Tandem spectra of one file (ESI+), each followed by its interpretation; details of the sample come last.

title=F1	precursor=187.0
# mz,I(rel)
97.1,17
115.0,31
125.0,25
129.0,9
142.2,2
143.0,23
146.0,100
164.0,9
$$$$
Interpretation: Likely inorganic or metal-containing ion. A better scan would help confirm this. (p = 0.78). Observed at 0.9 min. CE 35.

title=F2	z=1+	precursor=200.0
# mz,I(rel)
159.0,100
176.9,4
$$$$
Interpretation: Likely inorganic or metal-containing ion. A better scan would help confirm this. (p = 0.78). Observed at 0.1 min. CE 35.

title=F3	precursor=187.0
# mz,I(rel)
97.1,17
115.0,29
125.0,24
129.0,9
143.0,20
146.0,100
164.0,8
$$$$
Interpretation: Likely inorganic or metal-containing ion. (p = 0.80). Observed at 0.0 min. CE 35.

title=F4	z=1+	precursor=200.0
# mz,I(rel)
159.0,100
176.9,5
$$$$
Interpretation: Likely inorganic or metal-containing ion. A better scan would help confirm this. (p = 0.78). Observed at 0.0 min. CE 35.

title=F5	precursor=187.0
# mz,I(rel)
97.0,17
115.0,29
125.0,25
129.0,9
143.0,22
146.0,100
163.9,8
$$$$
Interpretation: Likely inorganic or metal-containing ion. A better scan would help confirm this. (p = 0.78). Observed at 0.1 min. CE 35.

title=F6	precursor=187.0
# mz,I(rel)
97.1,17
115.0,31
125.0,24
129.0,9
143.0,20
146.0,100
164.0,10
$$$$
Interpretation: Likely inorganic or metal-containing ion. A better scan would help confirm this. (p = 0.78). Observed at 0.6 min. CE 35.

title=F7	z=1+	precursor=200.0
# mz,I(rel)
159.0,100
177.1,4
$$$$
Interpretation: Likely inorganic or metal-containing ion. A better scan would help confirm this. (p = 0.78). Observed at 0.2 min. CE 35.

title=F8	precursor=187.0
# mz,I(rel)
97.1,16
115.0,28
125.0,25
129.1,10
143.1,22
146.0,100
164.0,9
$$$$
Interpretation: Likely inorganic or metal-containing ion. A better scan would help confirm this. (p = 0.78). Observed at 0.9 min. CE 35.

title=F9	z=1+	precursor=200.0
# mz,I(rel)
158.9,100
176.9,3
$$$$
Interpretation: Likely inorganic or metal-containing ion. A better scan would help confirm this. (p = 0.78). Observed at 0.2 min. CE 35.

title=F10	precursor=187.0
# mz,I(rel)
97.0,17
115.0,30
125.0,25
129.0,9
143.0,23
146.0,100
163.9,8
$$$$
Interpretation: Likely inorganic or metal-containing ion. A better scan would help confirm this. (p = 0.78). Observed at 1.0 min. CE 35.

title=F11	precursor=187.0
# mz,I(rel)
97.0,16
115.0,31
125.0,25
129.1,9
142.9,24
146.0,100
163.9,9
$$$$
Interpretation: Likely inorganic or metal-containing ion. A better scan would help confirm this. (p = 0.78). Observed at 1.0 min. CE 35.

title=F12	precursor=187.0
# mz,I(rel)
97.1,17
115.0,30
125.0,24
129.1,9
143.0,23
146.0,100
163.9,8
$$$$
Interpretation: Likely inorganic or metal-containing ion. (p = 0.80). Observed at 0.8 min. CE 35.

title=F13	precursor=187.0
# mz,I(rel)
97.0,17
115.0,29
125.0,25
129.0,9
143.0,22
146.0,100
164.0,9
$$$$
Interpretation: Likely inorganic or metal-containing ion. A better scan would help confirm this. (p = 0.78). Observed at 1.0 min. CE 35.

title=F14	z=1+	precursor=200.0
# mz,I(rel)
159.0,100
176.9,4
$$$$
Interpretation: Likely inorganic or metal-containing ion. A better scan would help confirm this. (p = 0.78). Observed at 0.1 min. CE 35.

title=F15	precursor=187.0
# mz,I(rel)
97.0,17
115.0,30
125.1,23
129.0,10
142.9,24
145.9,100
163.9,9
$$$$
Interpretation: Likely inorganic or metal-containing ion. A better scan would help confirm this. (p = 0.78). Observed at 0.8 min. CE 35.

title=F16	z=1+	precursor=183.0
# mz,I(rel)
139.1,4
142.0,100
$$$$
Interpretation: Likely inorganic or metal-containing ion. A better scan would help confirm this. (p = 0.78). Observed at 0.9 min. CE 35.

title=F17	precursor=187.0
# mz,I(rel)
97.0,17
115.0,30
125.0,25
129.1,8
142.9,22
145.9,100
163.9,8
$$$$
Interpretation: Likely inorganic or metal-containing ion. A better scan would help confirm this. (p = 0.78). Observed at 0.1 min. CE 35.

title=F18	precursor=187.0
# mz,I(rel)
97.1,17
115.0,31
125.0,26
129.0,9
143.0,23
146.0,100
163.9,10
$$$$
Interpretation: Likely inorganic or metal-containing ion. A better scan would help confirm this. (p = 0.78). Observed at 0.5 min. CE 35.

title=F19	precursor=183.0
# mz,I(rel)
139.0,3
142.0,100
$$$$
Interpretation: Likely inorganic or metal-containing ion. A better scan would help confirm this. (p = 0.78). Observed at 1.0 min. CE 35.

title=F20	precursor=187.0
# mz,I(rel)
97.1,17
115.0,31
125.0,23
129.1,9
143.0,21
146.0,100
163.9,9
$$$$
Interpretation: Likely inorganic or metal-containing ion. A better scan would help confirm this. (p = 0.78). Observed at 0.2 min. CE 35.

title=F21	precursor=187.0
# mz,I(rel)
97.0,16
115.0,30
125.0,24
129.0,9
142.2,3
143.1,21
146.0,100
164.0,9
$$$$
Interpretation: Likely inorganic or metal-containing ion. A better scan would help confirm this. (p = 0.78). Observed at 0.6 min. CE 35.

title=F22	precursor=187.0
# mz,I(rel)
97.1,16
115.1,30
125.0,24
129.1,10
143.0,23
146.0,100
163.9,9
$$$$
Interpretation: Likely inorganic or metal-containing ion. A better scan would help confirm this. (p = 0.78). Observed at 0.9 min. CE 35.

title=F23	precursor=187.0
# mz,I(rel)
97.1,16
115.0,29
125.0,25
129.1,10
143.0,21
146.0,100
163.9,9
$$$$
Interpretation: Likely inorganic or metal-containing ion. A better scan would help confirm this. (p = 0.78). Observed at 0.7 min. CE 35.

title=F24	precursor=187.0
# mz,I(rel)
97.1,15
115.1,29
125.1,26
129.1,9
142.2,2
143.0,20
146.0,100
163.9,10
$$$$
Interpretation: Likely inorganic or metal-containing ion. A better scan would help confirm this. (p = 0.78). Observed at 0.7 min. CE 35.

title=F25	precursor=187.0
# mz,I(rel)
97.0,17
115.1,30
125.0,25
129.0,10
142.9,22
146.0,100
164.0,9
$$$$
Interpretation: Likely inorganic or metal-containing ion. A better scan would help confirm this. (p = 0.78). Observed at 0.7 min. CE 35.

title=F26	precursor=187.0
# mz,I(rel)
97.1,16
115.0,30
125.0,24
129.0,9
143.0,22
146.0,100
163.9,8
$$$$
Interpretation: Likely inorganic or metal-containing ion. A better scan would help confirm this. (p = 0.78). Observed at 0.2 min. CE 35.

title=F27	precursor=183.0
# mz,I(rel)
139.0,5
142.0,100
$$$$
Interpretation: Likely inorganic or metal-containing ion. A better scan would help confirm this. (p = 0.78). Observed at 1.1 min. CE 35.

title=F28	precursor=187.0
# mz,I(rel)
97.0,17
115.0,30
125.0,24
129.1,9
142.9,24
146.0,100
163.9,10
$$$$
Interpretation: Likely inorganic or metal-containing ion. A better scan would help confirm this. (p = 0.78). Observed at 0.1 min. CE 35.

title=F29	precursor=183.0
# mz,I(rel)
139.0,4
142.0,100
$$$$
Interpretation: Likely inorganic or metal-containing ion. A better scan would help confirm this. (p = 0.78). Observed at 1.0 min. CE 35.

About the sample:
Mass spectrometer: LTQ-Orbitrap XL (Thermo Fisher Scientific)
Sample metadata: a blank or control run
Project: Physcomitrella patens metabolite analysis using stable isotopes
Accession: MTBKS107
